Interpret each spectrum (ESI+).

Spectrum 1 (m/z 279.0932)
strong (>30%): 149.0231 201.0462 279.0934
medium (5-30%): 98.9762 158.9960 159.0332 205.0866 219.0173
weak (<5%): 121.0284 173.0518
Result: The ion is C18H16OP+. Eluted at 6 s.

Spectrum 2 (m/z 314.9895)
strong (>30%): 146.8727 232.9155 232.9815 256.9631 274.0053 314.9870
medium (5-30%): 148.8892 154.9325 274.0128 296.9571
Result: Likely inorganic or metal-containing ion. (p = 0.65). Eluted at 9 s.

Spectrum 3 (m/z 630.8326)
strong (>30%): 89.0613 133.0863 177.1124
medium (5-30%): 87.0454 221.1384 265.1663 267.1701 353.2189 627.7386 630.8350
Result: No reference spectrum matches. No formula scored well. Eluted at 18 s.

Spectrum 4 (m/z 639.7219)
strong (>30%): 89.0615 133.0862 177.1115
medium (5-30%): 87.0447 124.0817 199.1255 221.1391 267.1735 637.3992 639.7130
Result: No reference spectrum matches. No formula scored well. By mass alone: 87.0447 C4H7O2+. Eluted at 18 s.

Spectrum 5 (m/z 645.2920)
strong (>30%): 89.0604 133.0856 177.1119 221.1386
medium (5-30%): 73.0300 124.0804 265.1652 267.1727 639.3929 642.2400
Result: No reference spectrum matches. No formula scored well. By mass alone: 89.0604 C4H9O2+. Eluted at 18 s.

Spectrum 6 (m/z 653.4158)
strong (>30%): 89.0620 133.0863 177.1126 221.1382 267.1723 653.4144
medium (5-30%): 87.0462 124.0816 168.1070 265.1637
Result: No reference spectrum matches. No formula scored well. Eluted at 18 s.

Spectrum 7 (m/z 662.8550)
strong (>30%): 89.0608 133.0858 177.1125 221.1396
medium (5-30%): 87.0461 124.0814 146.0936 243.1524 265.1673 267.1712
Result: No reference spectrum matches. No formula scored well. By mass alone: 89.0608 C4H9O2+. Eluted at 19 s.

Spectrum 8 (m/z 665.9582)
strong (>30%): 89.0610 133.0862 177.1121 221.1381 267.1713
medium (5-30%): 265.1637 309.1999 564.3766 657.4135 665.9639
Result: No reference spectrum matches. No formula scored well. Eluted at 19 s.

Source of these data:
Organism or sample type: Rattus norvegicus
Study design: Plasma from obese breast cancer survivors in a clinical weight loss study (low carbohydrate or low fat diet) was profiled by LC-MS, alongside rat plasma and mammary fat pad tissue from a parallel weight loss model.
Method: QTOF positive mode
Material: mammary gland fat pad
Dataset: Metabolomics Workbench ST000661 - GNPS - CHOICE clinical weight loss study
Keywords: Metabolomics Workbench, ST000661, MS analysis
